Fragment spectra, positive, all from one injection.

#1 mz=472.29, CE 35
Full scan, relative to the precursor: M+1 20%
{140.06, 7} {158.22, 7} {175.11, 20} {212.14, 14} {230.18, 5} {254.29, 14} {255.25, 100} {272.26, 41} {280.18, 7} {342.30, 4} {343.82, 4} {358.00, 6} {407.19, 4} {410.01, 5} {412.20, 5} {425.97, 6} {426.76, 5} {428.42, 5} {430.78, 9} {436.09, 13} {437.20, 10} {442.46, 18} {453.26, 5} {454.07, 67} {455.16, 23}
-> Best ion formula, uncertain: C22H43NNaO8+. The call may need more than this one scan. Retention time: 30.6 min.

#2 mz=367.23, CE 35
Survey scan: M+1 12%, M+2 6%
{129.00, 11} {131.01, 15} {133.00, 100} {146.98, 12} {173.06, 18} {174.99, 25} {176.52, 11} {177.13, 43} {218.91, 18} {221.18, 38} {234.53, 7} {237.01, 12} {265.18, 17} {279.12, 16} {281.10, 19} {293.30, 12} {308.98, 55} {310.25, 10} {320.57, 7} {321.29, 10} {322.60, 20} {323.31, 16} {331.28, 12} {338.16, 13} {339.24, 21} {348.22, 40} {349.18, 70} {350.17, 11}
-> Best ion formula, uncertain: C17H35O8+. The call may need more than this one scan. Retention time: 58.3 min.

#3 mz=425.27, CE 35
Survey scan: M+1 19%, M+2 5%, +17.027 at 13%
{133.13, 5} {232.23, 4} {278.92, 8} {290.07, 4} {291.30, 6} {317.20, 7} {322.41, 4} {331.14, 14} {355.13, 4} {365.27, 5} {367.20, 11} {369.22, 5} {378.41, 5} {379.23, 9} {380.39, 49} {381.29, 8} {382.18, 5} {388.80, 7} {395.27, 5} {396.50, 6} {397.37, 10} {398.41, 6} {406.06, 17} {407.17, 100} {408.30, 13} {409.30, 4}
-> Best ion formula, uncertain: C21H37N4O5+. The call may need more than this one scan. Retention time: 58.6 min.

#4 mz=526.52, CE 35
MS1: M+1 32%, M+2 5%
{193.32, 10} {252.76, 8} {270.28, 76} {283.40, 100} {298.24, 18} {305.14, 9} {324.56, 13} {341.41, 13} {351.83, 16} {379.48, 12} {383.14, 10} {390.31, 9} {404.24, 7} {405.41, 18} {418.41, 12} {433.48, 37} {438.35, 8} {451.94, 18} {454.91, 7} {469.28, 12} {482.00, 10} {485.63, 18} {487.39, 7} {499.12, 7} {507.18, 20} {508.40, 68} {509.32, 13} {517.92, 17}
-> Best ion formula, uncertain: C33H68NO3+. The call may need more than this one scan. Retention time: 59.0 min.

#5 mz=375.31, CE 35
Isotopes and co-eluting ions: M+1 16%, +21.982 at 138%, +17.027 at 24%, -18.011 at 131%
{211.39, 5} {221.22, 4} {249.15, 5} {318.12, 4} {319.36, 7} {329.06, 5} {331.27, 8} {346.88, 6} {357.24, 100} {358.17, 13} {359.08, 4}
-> Best ion formula, uncertain: C21H43O5+. The call may need more than this one scan. Retention time: 60.1 min.

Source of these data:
Source: Homo sapiens
Acquired on: Thermo LTQ XL
Preparation in this study: Sweat pooled, frozen, lyophilized; SDS-PAGE in 2 gels (175 ug peptides or 2 ug protein), slices excised, in-gel digested, reversed-phase nanoLC-MS/MS (Easy-Spray PepMap) on LTQ XL.
Sample: material: sweat; method: gel loaded with 2ug_Protein; treatment: exercise on treadmill; fraction: gel slice B; chromatography: Reversed phase; Easy-Spray PepMap 50µm x 150µm, 100Å, 2µm
Title: The in-gel proteomic characterization of exercise-induced sweat - (part III)
Accession: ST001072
